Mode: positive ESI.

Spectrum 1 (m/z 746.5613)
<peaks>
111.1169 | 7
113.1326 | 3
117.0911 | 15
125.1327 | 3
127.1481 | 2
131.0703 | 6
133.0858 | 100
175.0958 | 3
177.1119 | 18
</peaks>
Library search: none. Formula: undetermined. Fragments with one fitting formula: 133.0858 C6H13O3+, 131.0703 C6H11O3+, 117.0911 C6H13O2+, 111.1169 C8H15+. Eluted at 5.9 min.

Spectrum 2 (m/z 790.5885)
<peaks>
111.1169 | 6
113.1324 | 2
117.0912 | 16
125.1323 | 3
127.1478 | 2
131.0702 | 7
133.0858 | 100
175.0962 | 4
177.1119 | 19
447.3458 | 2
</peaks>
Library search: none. Formula: undetermined. Fragments with one fitting formula: 133.0858 C6H13O3+, 131.0702 C6H11O3+, 117.0912 C6H13O2+, 111.1169 C8H15+. Eluted at 5.9 min.

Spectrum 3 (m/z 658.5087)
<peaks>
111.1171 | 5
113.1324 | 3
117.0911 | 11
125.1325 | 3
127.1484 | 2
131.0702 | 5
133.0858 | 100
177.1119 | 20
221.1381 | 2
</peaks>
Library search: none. Formula: undetermined. Fragments with one fitting formula: 133.0858 C6H13O3+, 117.0911 C6H13O2+, 111.1171 C8H15+. Eluted at 5.9 min.

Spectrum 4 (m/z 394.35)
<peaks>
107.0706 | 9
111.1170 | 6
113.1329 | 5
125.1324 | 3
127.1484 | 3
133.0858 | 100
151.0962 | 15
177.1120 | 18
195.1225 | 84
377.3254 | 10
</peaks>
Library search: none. Formula: undetermined. Fragments with one fitting formula: 133.0858 C6H13O3+, 111.1170 C8H15+, 107.0706 C4H11O3+. Eluted at 5.9 min.

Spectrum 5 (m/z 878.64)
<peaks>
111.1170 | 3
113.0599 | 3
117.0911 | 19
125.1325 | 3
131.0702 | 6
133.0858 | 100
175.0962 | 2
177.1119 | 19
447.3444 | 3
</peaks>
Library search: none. Formula: undetermined. Fragments with one fitting formula: 133.0858 C6H13O3+, 131.0702 C6H11O3+, 117.0911 C6H13O2+. Eluted at 5.9 min.

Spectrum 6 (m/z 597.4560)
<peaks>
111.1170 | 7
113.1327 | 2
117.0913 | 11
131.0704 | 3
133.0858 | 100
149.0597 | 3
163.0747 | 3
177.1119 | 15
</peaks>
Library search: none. Formula: undetermined. Fragments with one fitting formula: 133.0858 C6H13O3+, 117.0913 C6H13O2+, 111.1170 C8H15+. Eluted at 5.9 min.

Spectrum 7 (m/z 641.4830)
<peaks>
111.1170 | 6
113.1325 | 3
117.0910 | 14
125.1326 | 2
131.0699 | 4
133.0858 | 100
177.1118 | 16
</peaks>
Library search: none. Formula: undetermined. Fragments with one fitting formula: 133.0858 C6H13O3+, 117.0910 C6H13O2+, 111.1170 C8H15+. Eluted at 5.9 min.

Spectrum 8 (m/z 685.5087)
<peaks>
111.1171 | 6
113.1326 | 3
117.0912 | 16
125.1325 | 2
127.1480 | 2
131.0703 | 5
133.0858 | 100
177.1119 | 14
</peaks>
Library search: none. Formula: undetermined. Fragments with one fitting formula: 133.0858 C6H13O3+, 131.0703 C6H11O3+, 117.0912 C6H13O2+, 111.1171 C8H15+. Eluted at 5.9 min.

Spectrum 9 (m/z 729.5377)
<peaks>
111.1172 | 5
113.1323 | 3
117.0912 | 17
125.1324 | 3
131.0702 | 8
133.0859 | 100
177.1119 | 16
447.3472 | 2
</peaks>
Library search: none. Formula: undetermined. Fragments with one fitting formula: 133.0859 C6H13O3+, 131.0702 C6H11O3+, 117.0912 C6H13O2+. Eluted at 6.0 min.

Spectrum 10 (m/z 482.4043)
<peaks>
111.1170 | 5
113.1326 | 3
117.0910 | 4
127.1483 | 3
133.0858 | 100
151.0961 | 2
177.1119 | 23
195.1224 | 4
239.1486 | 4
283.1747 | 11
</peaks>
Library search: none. Formula: undetermined. Fragments with one fitting formula: 133.0858 C6H13O3+, 111.1170 C8H15+. Eluted at 6.0 min.

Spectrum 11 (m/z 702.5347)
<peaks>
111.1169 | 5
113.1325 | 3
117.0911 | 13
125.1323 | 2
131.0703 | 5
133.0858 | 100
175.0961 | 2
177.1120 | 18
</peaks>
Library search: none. Formula: undetermined. Fragments with one fitting formula: 133.0858 C6H13O3+, 131.0703 C6H11O3+, 117.0911 C6H13O2+. Eluted at 6.0 min.

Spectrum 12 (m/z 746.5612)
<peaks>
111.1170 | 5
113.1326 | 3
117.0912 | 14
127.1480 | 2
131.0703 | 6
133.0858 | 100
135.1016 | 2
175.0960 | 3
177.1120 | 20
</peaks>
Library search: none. Formula: undetermined. Fragments with one fitting formula: 133.0858 C6H13O3+, 131.0703 C6H11O3+, 117.0912 C6H13O2+, 111.1170 C8H15+. Eluted at 6.0 min.

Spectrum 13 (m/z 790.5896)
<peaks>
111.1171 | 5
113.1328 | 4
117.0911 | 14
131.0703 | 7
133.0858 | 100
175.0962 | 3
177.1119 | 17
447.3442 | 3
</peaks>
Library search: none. Formula: undetermined. Fragments with one fitting formula: 133.0858 C6H13O3+, 131.0703 C6H11O3+, 117.0911 C6H13O2+, 111.1171 C8H15+. Eluted at 6.0 min.

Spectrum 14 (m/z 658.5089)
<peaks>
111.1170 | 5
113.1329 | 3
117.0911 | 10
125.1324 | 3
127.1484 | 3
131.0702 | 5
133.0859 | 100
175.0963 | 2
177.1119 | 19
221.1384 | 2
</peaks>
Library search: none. Formula: undetermined. Fragments with one fitting formula: 133.0859 C6H13O3+, 131.0702 C6H11O3+, 117.0911 C6H13O2+. Eluted at 6.0 min.

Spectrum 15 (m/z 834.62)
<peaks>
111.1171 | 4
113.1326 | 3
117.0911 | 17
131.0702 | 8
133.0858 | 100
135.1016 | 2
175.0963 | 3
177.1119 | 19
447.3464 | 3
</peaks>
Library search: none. Formula: undetermined. Fragments with one fitting formula: 133.0858 C6H13O3+, 131.0702 C6H11O3+, 117.0911 C6H13O2+. Eluted at 6.0 min.

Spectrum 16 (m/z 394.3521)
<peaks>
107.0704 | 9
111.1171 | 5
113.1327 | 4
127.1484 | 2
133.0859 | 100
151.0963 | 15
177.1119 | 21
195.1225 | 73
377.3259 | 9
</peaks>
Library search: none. Formula: undetermined. Fragments with one fitting formula: 133.0859 C6H13O3+, 107.0704 C4H11O3+. Eluted at 6.0 min.

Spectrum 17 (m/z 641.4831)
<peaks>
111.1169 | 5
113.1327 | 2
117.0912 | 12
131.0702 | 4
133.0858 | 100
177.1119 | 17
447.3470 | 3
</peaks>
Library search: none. Formula: undetermined. Fragments with one fitting formula: 133.0858 C6H13O3+, 117.0912 C6H13O2+. Eluted at 6.0 min.

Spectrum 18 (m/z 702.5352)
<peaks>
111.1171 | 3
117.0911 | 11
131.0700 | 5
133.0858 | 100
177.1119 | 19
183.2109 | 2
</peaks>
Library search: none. Formula: undetermined. Fragments with one fitting formula: 133.0858 C6H13O3+, 131.0700 C6H11O3+, 117.0911 C6H13O2+. Eluted at 6.1 min.

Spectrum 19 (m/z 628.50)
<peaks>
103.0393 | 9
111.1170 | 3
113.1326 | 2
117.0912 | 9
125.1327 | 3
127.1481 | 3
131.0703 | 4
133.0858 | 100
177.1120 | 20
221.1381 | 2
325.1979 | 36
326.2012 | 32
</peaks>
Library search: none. Formula: undetermined. Fragments with one fitting formula: 133.0858 C6H13O3+, 117.0912 C6H13O2+, 103.0393 C4H7O3+. Eluted at 6.1 min.

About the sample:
The study covers: Homo sapiens, Felis catus
MS platform: qExactive
Method: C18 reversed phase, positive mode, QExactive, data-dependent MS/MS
Extract: 70% methanol swab extract
Title: Fermentation Festival Samples GNPS
